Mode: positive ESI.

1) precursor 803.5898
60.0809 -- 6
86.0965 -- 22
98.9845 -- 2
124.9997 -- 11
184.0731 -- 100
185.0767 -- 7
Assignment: Small ions: 86.0965 C5H12N+, 60.0809 C3H10N+. Retention time: 6.8 min.

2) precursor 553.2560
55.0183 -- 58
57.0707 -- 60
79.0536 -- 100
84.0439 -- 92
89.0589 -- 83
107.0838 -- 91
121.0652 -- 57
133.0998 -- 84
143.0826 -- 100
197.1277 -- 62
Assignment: Small ions: 121.0652 C8H9O+, 89.0589 C4H9O2+, 84.0439 C4H6NO+, 79.0536 C6H7+, 57.0707 C4H9+, 55.0183 C3H3O+. Often a marker: 89.0589 (polyethylene glycol unit), 84.0439 (glutamate or glutamine fragment); isomers are possible. Retention time: 6.9 min.

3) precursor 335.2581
57.0698 -- 86 [C4H9+]
67.0544 -- 40 [C5H7+]
81.0692 -- 35 [C6H9+]
91.0540 -- 15 [C7H7+]
95.0489 -- 59 [C6H7O+]
107.0477 -- 15
107.0862 -- 15 [C8H11+]
109.0644 -- 71 [C7H9O+]
149.0235 -- 61
165.1270 -- 100 [C11H17O+]
Assignment: Ion C21H35O3+, likely [M+H]+ of C21H34O3; structure open. Retention time: 7.0 min.

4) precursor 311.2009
55.0544 -- 26 [C4H7+]
69.0688 -- 38
79.0549 -- 35 [C6H7+]
91.0541 -- 46 [C7H7+]
105.0695 -- 29 [C8H9+]
119.0860 -- 85 [C9H11+]
133.0998 -- 42
135.1172 -- 100 [C10H15+]
136.1214 -- 21
156.0923 -- 27 [C12H12+•]
Assignment: Ion C21H27O2+, likely [M+H]+ of C21H26O2; structure open. Retention time: 7.0 min.

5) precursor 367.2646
55.0543 -- 50 [C4H7+]
57.0701 -- 51 [C4H9+]
79.0537 -- 25 [C6H7+]
91.0540 -- 100 [C7H7+]
105.0689 -- 53 [C8H9+]
117.0697 -- 27 [C9H9+]
119.0848 -- 81 [C9H11+]
131.0846 -- 31 [C10H11+]
133.1016 -- 34 [C10H13+]
135.1162 -- 36 [C10H15+]
Assignment: Tentative composition C25H35O2+. This scan alone may not settle the call. Retention time: 7.0 min.

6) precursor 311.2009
55.0536 -- 100 [C4H7+]
57.0338 -- 30 [C3H5O+]
57.0687 -- 38
69.0685 -- 32
71.0486 -- 45 [C4H7O+]
81.0702 -- 42 [C6H9+]
93.0696 -- 47 [C7H9+]
129.0689 -- 51 [C10H9+]
133.0996 -- 46
157.1003 -- 46 [C12H13+]
Assignment: Tentative composition C21H27O2+. Retention time: 7.0 min.

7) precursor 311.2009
55.0534 -- 43 [C4H7+]
69.0703 -- 35 [C5H9+]
79.0534 -- 56 [C6H7+]
91.0545 -- 40 [C7H7+]
105.0682 -- 63
117.0689 -- 38 [C9H9+]
131.0841 -- 100
145.1007 -- 24 [C11H13+]
170.1074 -- 28
190.0795 -- 37
Assignment: Ion C21H27O2+, likely [M+H]+ of C21H26O2; structure open. Retention time: 7.0 min.
Structure candidates for C21H26O2 [M+H]+, most likely first: Gestodene, C#CC1(O)C=CC2C3CCC4=CC(=O)CCC4C3CCC21CC 34%; C#CC1=CCC2C3CCC4=CC(=O)CCC4(CO)C3CCC12C 4%; C#CC1(O)C2CC2C2C3CCC4=CC(=O)CCC4C3CCC21C 3%; not listed 59%

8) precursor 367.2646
57.0705 -- 11 [C4H9+]
106.0721 -- 5
107.0844 -- 6
135.1162 -- 17 [C10H15+]
147.0793 -- 4
189.1276 -- 21 [C13H17O+]
190.1317 -- 5
311.2006 -- 100 [C21H27O2+ (loss of C4H8)]
312.2018 -- 14
367.2670 -- 16 [C25H35O2+ precursor]
Assignment: Tentative composition C25H35O2+. Retention time: 7.0 min.

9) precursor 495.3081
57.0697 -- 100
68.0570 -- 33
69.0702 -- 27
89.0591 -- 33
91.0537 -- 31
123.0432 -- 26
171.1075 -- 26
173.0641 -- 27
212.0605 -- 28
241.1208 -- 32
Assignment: Small ions: 91.0537 C7H7+, 89.0591 C4H9O2+, 69.0702 C5H9+, 57.0697 C4H9+. Often a marker: 91.0537 (benzyl or tropylium), 89.0591 (polyethylene glycol unit); isomers are possible. Retention time: 7.0 min.

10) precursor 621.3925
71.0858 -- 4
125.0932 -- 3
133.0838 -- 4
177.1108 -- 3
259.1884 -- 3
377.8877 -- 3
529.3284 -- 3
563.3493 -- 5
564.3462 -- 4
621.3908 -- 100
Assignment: Small ions: 71.0858 C5H11+. Retention time: 7.0 min.

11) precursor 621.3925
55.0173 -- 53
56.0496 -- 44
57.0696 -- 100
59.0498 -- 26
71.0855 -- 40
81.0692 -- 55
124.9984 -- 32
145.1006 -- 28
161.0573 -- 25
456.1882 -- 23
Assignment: Small ions: 145.1006 C11H13+, 81.0692 C6H9+, 71.0855 C5H11+, 59.0498 C3H7O+, 57.0696 C4H9+, 56.0496 C3H6N+, 55.0173 C3H3O+. Retention time: 7.0 min.

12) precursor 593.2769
109.1002 -- 1 [C8H13+]
195.1022 -- 1 [C11H15O3+]
195.1384 -- 1 [C12H19O2+]
251.1793 -- 1 [C19H23+]
286.2729 -- 1
327.2302 -- 1
460.2257 -- 1 [C32H30NO2+]
533.2548 -- 4 [C33H33N4O3+ (loss of C2H4O2)]
534.2589 -- 2
593.2769 -- 100 [C35H37N4O5+ precursor]
Assignment: Ion C35H37N4O5+, likely [M+H]+ of C35H36N4O5; structure open. Class: Tetrapyrroles and derivatives. This scan alone may not settle the call. Retention time: 7.1 min.

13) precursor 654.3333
513.3718 -- 27
514.3724 -- 8
515.3685 -- 10
516.3708 -- 5
525.1793 -- 7 [C25H35O8P2+]
581.2412 -- 21 [C29H43O8P2+ (loss of C4H11N)]
582.2499 -- 5
637.3057 -- 100 [C33H51O8P2+ (loss of NH3)]
638.3085 -- 48
639.3104 -- 9
Assignment: Tentative composition C33H54NO8P2+. This scan alone may not settle the call. Retention time: 7.1 min.
Structure candidates for C33H50O8P2 [M+NH4]+, most likely first: CC(C)(C)c1ccc(OP2(=O)OCC3(CO2)COP(=O)(Oc2ccc(C(C)(C)C)cc2C(C)(C)C)OC3)c(C(C)(C)C)c1 26%; not listed 74%

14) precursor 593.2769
405.2033 -- 41 [C24H27N3O3+•]
431.1869 -- 76
432.1920 -- 65 [C25H26N3O4+]
433.2392 -- 34
445.2023 -- 100
446.2060 -- 91 [C26H28N3O4+]
447.2157 -- 78
460.2252 -- 69
461.2310 -- 92
505.2218 -- 41 [C31H29N4O3+ (loss of C4H8O2)]
Assignment: Ion C35H37N4O5+, likely [M+H]+ of C35H36N4O5; structure open. Retention time: 7.1 min.

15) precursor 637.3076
59.0494 -- 11 [C3H7O+]
337.0232 -- 8 [C11H15O8P2+]
393.0866 -- 11 [C15H23O8P2+]
525.1793 -- 16 [C25H35O8P2+]
526.1849 -- 6
552.2722 -- 13
581.2430 -- 100 [C29H43O8P2+ (loss of C4H8)]
582.2460 -- 34
583.2462 -- 9
637.3051 -- 94 [C33H51O8P2+ precursor]
Assignment: Ion C33H51O8P2+, likely [M+H]+ of C33H50O8P2; structure open. This scan alone may not settle the call. Retention time: 7.1 min.
Structure candidates for C33H50O8P2 [M+H]+, most likely first: CC(C)(C)c1ccc(OP2(=O)OCC3(CO2)COP(=O)(Oc2ccc(C(C)(C)C)cc2C(C)(C)C)OC3)c(C(C)(C)C)c1 30%; not listed 70%

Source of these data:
Source: Tunicata
Instrument: 6545 Q-TOF LC/MS
Preparation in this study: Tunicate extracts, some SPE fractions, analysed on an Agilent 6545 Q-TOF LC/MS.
Method: Agilent 6545 Q-TOF LC/MS
Material: tunicate
Study: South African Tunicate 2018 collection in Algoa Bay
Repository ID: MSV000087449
